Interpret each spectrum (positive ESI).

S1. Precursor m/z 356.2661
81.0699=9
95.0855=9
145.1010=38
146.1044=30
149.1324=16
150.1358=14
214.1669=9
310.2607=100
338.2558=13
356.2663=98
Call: The ion is C24H35O2+. What was isolated is the M+1 isotope of that ion. Elutes at 5.4 min.

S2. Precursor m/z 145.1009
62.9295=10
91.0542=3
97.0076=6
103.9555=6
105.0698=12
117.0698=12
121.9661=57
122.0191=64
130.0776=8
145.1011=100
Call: The ion is C11H13+. This scan alone may not settle the call. Elutes at 5.5 min.

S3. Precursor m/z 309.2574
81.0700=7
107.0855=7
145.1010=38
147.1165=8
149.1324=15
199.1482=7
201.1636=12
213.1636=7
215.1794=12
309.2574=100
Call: Ion formula probably C23H33+. The call may need more than this one scan. Confidence 0.61. Elutes at 5.5 min.
Peak formulas, by exact mass: m/z 81.0700 C6H9+ | m/z 107.0855 C8H11+ | m/z 145.1010 C11H13+ | m/z 147.1165 C11H15+ | m/z 149.1324 C11H17+ | m/z 199.1482 C15H19+ | m/z 201.1636 C15H21+ | m/z 213.1636 C16H21+ loss of C7H12 | m/z 215.1794 C16H23+ loss of C7H10 | m/z 309.2574 C23H33+ (precursor)

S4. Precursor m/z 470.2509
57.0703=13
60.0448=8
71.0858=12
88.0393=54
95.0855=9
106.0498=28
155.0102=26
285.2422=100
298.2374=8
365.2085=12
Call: Tentatively the lipid LPS 14:0 (C20H40NO9P, [M+H]+). Confidence 0.59. Elutes at 5.5 min.
Peak formulas, by exact mass: m/z 57.0703 C4H9+ | m/z 60.0448 C2H6NO+ | m/z 71.0858 C5H11+ | m/z 88.0393 C3H6NO2+ | m/z 95.0855 C7H11+ | m/z 106.0498 C3H8NO3+ | m/z 155.0102 C3H8O5P+ | m/z 285.2422 C17H33O3+ | m/z 298.2374 C17H32NO3+ | m/z 365.2085 C17H34O6P+

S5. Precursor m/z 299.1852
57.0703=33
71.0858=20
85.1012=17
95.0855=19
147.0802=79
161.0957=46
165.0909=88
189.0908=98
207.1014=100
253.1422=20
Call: Ion formula probably C16H27O5+. Confidence 0.53. Elutes at 5.6 min.
Structure candidates for C16H26O5 [M+H]+, most likely first: 9% CCOC(=O)CCC1CCCC(CCC(=O)OCC)C1=O | 3% CCOC(=O)CCCC=COC=CCCCC(=O)OCC (in silico) | 88% something else
Peak formulas, by exact mass: m/z 57.0703 C4H9+ | m/z 71.0858 C5H11+ | m/z 85.1012 C6H13+ | m/z 95.0855 C7H11+ | m/z 147.0802 C10H11O+ | m/z 161.0957 C11H13O+ | m/z 165.0909 C10H13O2+

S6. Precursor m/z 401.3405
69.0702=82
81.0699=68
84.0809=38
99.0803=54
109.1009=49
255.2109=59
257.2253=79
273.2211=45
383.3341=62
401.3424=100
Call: By mass alone: 109.1009 C8H13+, 99.0803 C6H11O+, 84.0809 C5H10N+, 81.0699 C6H9+, 69.0702 C5H9+. Commonly read as 84.0809 (lysine or pipecolate immonium), though other structures fit. Elutes at 5.6 min.

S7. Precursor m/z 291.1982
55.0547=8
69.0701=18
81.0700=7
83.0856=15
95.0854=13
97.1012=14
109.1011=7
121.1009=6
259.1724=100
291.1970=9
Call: Tentative formulas, best first: C15H31O3S+ (100% of fragment height). The first would be C15H30O3S as [M+H]+. Assuming C15H31O3S+: assigned ions: 259.1724 C14H27O2S+, 109.1011 C8H13+, 97.1012 C7H13+, 95.0854 C7H11+, 83.0856 C6H11+, 81.0700 C6H9+, 69.0701 C5H9+, 55.0547 C4H7+. Mass differences fit CH4O to 259.1724. Elutes at 5.6 min.

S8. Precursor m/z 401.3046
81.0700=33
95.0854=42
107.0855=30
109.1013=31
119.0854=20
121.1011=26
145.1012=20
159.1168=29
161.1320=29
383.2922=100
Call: By mass alone: 161.1320 C12H17+, 159.1168 C12H15+, 145.1012 C11H13+, 119.0854 C9H11+, 109.1013 C8H13+, 107.0855 C8H11+, 95.0854 C7H11+, 81.0700 C6H9+. Elutes at 5.6 min.

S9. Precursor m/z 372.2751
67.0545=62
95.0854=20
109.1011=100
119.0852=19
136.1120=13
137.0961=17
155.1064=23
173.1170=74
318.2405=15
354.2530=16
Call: Ion formula probably C20H38NO5+. Another ion of the same compound would help confirm this. Confidence 0.52. Elutes at 5.7 min.
Peak formulas, by exact mass: m/z 67.0545 C5H7+ | m/z 95.0854 C7H11+ | m/z 109.1011 C8H13+ | m/z 119.0852 C9H11+ | m/z 136.1120 C9H14N+ | m/z 137.0961 C9H13O+ | m/z 155.1064 C9H15O2+ | m/z 173.1170 C9H17O3+

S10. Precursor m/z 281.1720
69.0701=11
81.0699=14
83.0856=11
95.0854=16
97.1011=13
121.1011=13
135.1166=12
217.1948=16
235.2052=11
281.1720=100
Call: Ion formula probably C14H26NaO4+. Confidence 0.76. Elutes at 5.7 min.
Peak formulas, by exact mass: m/z 69.0701 C5H9+ | m/z 81.0699 C6H9+ | m/z 83.0856 C6H11+ | m/z 95.0854 C7H11+ | m/z 97.1011 C7H13+ | m/z 281.1720 C14H26NaO4+ (precursor)

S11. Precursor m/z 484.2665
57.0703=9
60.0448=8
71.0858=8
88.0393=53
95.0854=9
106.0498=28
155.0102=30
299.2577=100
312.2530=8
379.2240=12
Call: Tentatively the lipid LPS 15:0 (C21H42NO9P, [M+H]+). Confidence 0.60. Elutes at 5.7 min.
Peak formulas, by exact mass: m/z 57.0703 C4H9+ | m/z 60.0448 C2H6NO+ | m/z 71.0858 C5H11+ | m/z 88.0393 C3H6NO2+ | m/z 95.0854 C7H11+ | m/z 106.0498 C3H8NO3+ | m/z 155.0102 C3H8O5P+ | m/z 299.2577 C18H35O3+ | m/z 312.2530 C18H34NO3+ | m/z 379.2240 C18H36O6P+

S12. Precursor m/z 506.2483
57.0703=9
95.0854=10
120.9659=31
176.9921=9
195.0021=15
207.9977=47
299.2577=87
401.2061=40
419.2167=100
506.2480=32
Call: Tentatively the lipid LPS 15:0 (C21H42NO9P, [M+Na]+). Confidence 0.67. Elutes at 5.7 min.
Peak formulas, by exact mass: m/z 57.0703 C4H9+ | m/z 95.0854 C7H11+ | m/z 176.9921 C3H7NaO5P+ | m/z 195.0021 C3H9NaO6P+ | m/z 207.9977 C3H8NNaO6P+ | m/z 299.2577 C18H35O3+ | m/z 401.2061 C18H35NaO6P+ | m/z 419.2167 C18H37NaO7P+ loss of C3H5NO2 | m/z 506.2480 C21H42NNaO9P+ (precursor)

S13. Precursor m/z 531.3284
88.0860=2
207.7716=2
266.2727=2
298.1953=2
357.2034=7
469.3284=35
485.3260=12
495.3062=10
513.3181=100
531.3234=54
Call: Tentative formulas, best first: C29H48NaO7+ (70% of fragment height). The first would be C29H48O7 as [M+Na]+. Assuming C29H48NaO7+: main product ions: 513.3181 C29H46NaO6+, 469.3284 C28H46NaO4+, 357.2034 C20H30NaO4+. Mass differences fit H2O to 513.3181, 2 H2O to 495.3062. Elutes at 5.8 min.

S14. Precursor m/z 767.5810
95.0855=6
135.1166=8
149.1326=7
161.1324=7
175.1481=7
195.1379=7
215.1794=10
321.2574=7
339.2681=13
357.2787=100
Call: Tentatively CC(CCC(=O)OC1CCC2(C)C(CCC3C2CC(O)C2(C)C(C(C)CCC(=O)O)CCC32)C1)C1CCC2C3CCC4CC(O)CCC4(C)C3CC(O)C12C or a related isomer (C48H78O7, [M+H]+). Confidence 0.51. Elutes at 5.8 min.
Peak formulas, by exact mass: m/z 95.0855 C7H11+ | m/z 149.1326 C11H17+ | m/z 161.1324 C12H17+ | m/z 175.1481 C13H19+ | m/z 195.1379 C12H19O2+ | m/z 215.1794 C16H23+ | m/z 321.2574 C24H33+ | m/z 339.2681 C24H35O+ | m/z 357.2787 C24H37O2+

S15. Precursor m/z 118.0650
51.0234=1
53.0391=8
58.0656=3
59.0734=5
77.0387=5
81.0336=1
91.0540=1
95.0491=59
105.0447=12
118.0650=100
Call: Ion formula probably C8H8N+. Elutes at 5.8 min.

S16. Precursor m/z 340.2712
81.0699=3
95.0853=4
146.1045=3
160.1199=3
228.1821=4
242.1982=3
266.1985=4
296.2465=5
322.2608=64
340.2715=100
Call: Ion formula probably C24H35O+. What was isolated is the M+1 isotope of that ion. Elutes at 5.8 min.

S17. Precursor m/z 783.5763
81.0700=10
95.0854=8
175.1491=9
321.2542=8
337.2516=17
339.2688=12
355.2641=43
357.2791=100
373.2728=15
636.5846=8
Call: Tentatively CC(CCC(=O)O)C1CCC2C3C(O)CC4CC(OC(=O)CCC(C)C5CCC6C7C(O)CC8CC(O)CCC8(C)C7CC(O)C56C)CCC4(C)C3CCC12C or a related isomer (C48H78O8, [M+H]+). Confidence 0.52. Elutes at 5.8 min.
Structure candidates for C48H78O8 [M+H]+, most likely first: 35% CC(CCC(=O)O)C1CCC2C3C(O)CC4CC(OC(=O)CCC(C)C5CCC6C7C(O)CC8CC(O)CCC8(C)C7CC(O)C56C)CCC4(C)C3CCC12C | 19% CC(CCC(=O)OC1CCC2(C)C(C1)CC(O)C1C2CC(O)C2(C)C(C(C)CCC(=O)O)CCC12)C1CCC2C3CCC4CC(O)CCC4(C)C3CC(O)C12C | 14% CC(CCC(=O)OC(=O)CCC(C)C1CCC2C3C(O)CC4CC(O)CCC4(C)C3CC(O)C12C)C1CCC2C3C(O)CC4CC(O)CCC4(C)C3CCC12C | 12% CC(CCC(=O)OC1CCC2(C)C(C1)CC(O)C1C2CC(O)C2(C)C(C(C)CCC(=O)O)CCC12)C1CCC2C3C(O)CC4CC(O)CCC4(C)C3CCC12C | 20% something else
Peak formulas, by exact mass: m/z 81.0700 C6H9+ | m/z 95.0854 C7H11+ | m/z 337.2516 C24H33O+ | m/z 339.2688 C24H35O+ | m/z 355.2641 C24H35O2+ | m/z 357.2791 C24H37O2+ | m/z 373.2728 C24H37O3+

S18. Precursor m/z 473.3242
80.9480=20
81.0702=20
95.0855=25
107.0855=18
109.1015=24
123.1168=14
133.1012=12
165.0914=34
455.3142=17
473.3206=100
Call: Mass differences fit H2O to 455.3142. By mass alone: 165.0914 C10H13O2+, 133.1012 C10H13+, 123.1168 C9H15+, 109.1015 C8H13+, 107.0855 C8H11+, 95.0855 C7H11+, 81.0702 C6H9+. Elutes at 5.8 min.

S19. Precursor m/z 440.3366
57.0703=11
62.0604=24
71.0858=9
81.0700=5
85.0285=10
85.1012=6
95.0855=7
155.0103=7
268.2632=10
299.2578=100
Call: Ion formula probably C25H46NO5+. This scan alone may not settle the call. Confidence 0.78. Elutes at 5.9 min.
Peak formulas, by exact mass: m/z 57.0703 C4H9+ | m/z 62.0604 C2H8NO+ | m/z 71.0858 C5H11+ | m/z 81.0700 C6H9+ | m/z 85.0285 C4H5O2+ | m/z 85.1012 C6H13+ | m/z 95.0855 C7H11+ | m/z 268.2632 C17H34NO+ | m/z 299.2578 C18H35O3+

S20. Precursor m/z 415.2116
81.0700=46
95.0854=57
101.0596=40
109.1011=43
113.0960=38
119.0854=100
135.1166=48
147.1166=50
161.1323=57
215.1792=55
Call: Ion formula probably C24H31O6+. Confidence 0.68. Elutes at 5.9 min.
Peak formulas, by exact mass: m/z 81.0700 C6H9+ | m/z 95.0854 C7H11+ | m/z 101.0596 C5H9O2+ | m/z 109.1011 C8H13+ | m/z 113.0960 C7H13O+ | m/z 119.0854 C9H11+ | m/z 147.1166 C11H15+ | m/z 161.1323 C12H17+ | m/z 215.1792 C16H23+

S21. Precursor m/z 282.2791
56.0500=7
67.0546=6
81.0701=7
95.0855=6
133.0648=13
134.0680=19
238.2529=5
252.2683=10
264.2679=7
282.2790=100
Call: Ion formula probably C18H36NO+. Confidence 0.77. Elutes at 5.9 min.
Peak formulas, by exact mass: m/z 56.0500 C3H6N+ | m/z 67.0546 C5H7+ | m/z 81.0701 C6H9+ | m/z 95.0855 C7H11+ | m/z 238.2529 C16H32N+ loss of C2H4O | m/z 252.2683 C17H34N+ loss of CH2O | m/z 264.2679 C18H34N+ loss of H2O | m/z 282.2790 C18H36NO+ (precursor)

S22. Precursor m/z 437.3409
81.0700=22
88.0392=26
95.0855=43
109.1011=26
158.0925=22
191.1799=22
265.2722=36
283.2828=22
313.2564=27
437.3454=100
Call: By mass alone: 158.0925 C6H12N3O2+, 109.1011 C8H13+, 95.0855 C7H11+, 88.0392 C3H6NO2+, 81.0700 C6H9+. Elutes at 5.9 min.

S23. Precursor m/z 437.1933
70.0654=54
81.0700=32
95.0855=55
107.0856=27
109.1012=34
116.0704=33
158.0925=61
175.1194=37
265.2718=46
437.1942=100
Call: By mass alone: 158.0925 C6H12N3O2+, 116.0704 C5H10NO2+, 109.1012 C8H13+, 107.0856 C8H11+, 95.0855 C7H11+, 81.0700 C6H9+, 70.0654 C4H8N+. Commonly read as 70.0654 (proline immonium), though other structures fit. Elutes at 6.0 min.

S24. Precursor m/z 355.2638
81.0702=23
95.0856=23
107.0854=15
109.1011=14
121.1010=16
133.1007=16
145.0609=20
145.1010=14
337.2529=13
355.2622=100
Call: Ion formula probably C24H35O2+. Confidence 0.65. Elutes at 6.0 min.
Peak formulas, by exact mass: m/z 81.0702 C6H9+ | m/z 95.0856 C7H11+ | m/z 107.0854 C8H11+ | m/z 109.1011 C8H13+ | m/z 133.1007 C10H13+ | m/z 145.1010 C11H13+ | m/z 337.2529 C24H33O+ loss of H2O | m/z 355.2622 C24H35O2+ (precursor)

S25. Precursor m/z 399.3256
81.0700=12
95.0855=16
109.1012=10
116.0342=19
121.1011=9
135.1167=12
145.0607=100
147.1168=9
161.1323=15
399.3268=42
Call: The ion is C27H43O2+. Some main peaks are unassigned, so the spectrum may be mixed. Elutes at 6.0 min.

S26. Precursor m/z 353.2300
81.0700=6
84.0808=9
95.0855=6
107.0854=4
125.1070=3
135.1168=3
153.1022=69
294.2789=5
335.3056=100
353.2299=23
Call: Ion formula probably C18H34NaO5+. Another ion of the same compound would help confirm this. Some main peaks are unassigned, so the spectrum may be mixed. Elutes at 6.0 min.

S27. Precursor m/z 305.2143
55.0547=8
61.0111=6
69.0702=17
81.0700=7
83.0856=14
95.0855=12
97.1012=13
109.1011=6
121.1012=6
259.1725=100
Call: Ion C16H33O3S+, likely [M+H]+ of C16H32O3S; structure open. Confidence 0.78. Elutes at 6.0 min.
Peak formulas, by exact mass: m/z 55.0547 C4H7+ | m/z 61.0111 C2H5S+ | m/z 69.0702 C5H9+ | m/z 81.0700 C6H9+ | m/z 83.0856 C6H11+ | m/z 95.0855 C7H11+ | m/z 97.1012 C7H13+ | m/z 109.1011 C8H13+ | m/z 259.1725 C14H27O2S+ loss of C2H6O

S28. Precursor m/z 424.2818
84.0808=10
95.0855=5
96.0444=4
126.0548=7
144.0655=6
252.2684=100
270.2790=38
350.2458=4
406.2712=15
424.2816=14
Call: Probably LPE O-15:1, C20H42NO6P, as [M+H]+. Confidence 0.70. Elutes at 6.0 min.
Peak formulas, by exact mass: m/z 84.0808 C5H10N+ | m/z 95.0855 C7H11+ | m/z 96.0444 C5H6NO+ | m/z 126.0548 C6H8NO2+ | m/z 144.0655 C6H10NO3+ | m/z 252.2684 C17H34N+ | m/z 270.2790 C17H36NO+ | m/z 350.2458 C17H37NO4P+ loss of C3H6O2 | m/z 406.2712 C20H41NO5P+ loss of H2O | m/z 424.2816 C20H43NO6P+ (precursor)

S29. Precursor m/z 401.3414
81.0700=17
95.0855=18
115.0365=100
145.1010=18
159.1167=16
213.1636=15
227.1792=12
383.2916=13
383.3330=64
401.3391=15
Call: The ion is C27H45O2+. Elutes at 6.0 min.

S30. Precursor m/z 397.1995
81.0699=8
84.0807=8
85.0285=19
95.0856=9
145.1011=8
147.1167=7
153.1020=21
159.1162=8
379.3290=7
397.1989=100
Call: By mass alone: 153.1020 C8H13N2O+, 147.1167 C11H15+, 145.1011 C11H13+, 95.0856 C7H11+, 85.0285 C4H5O2+, 84.0807 C5H10N+, 81.0699 C6H9+. Commonly read as 84.0807 (lysine or pipecolate immonium), though other structures fit. Elutes at 6.0 min.

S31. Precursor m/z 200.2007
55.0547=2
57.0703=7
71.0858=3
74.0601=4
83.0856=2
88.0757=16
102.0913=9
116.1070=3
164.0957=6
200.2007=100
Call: [M+H]+ of C12H25NO; probably Dodecanamide, CCCCCCCCCCCC(N)=O or a near isomer. Class: Fatty Acyls. Confidence 0.74. Elutes at 6.1 min.
Structure candidates for C12H25NO [M+H]+, most likely first: 74% Dodecanamide, CCCCCCCCCCCC(N)=O | 26% something else
Peak formulas, by exact mass: m/z 55.0547 C4H7+ | m/z 57.0703 C4H9+ | m/z 71.0858 C5H11+ | m/z 74.0601 C3H8NO+ | m/z 83.0856 C6H11+ | m/z 88.0757 C4H10NO+ | m/z 102.0913 C5H12NO+ loss of C7H14 | m/z 116.1070 C6H14NO+ loss of C6H12 | m/z 200.2007 C12H26NO+ (precursor)

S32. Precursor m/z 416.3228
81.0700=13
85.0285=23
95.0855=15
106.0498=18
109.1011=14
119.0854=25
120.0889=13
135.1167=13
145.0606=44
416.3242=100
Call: Ion formula probably C27H43O3+. What was isolated is the M+1 isotope of that ion. Confidence 0.89. Elutes at 6.1 min.

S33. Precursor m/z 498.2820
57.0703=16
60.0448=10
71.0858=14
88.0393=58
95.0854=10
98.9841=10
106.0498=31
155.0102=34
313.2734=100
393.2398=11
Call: Tentatively the lipid LPS 16:0 (C22H44NO9P, [M+H]+). Confidence 0.61. Elutes at 6.1 min.
Peak formulas, by exact mass: m/z 57.0703 C4H9+ | m/z 60.0448 C2H6NO+ | m/z 71.0858 C5H11+ | m/z 88.0393 C3H6NO2+ | m/z 95.0854 C7H11+ | m/z 98.9841 H4O4P+ | m/z 106.0498 C3H8NO3+ | m/z 155.0102 C3H8O5P+ | m/z 313.2734 C19H37O3+ | m/z 393.2398 C19H38O6P+

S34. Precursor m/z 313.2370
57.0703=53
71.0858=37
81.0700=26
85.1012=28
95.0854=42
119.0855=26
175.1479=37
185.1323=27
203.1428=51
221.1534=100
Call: The ion is C18H33O4+. Confidence 0.98. Elutes at 6.1 min.
Structure candidates for C18H32O4 [M+H]+, most likely first: 10% CCOC(=O)C=CCCCCCCCCCCC(=O)OCC (in silico) | 90% something else
Peak formulas, by exact mass: m/z 57.0703 C4H9+ | m/z 71.0858 C5H11+ | m/z 81.0700 C6H9+ | m/z 85.1012 C6H13+ | m/z 95.0854 C7H11+ | m/z 119.0855 C9H11+

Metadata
Source given for the study: environmental samples
Mass spectrometer: Q Exactive
This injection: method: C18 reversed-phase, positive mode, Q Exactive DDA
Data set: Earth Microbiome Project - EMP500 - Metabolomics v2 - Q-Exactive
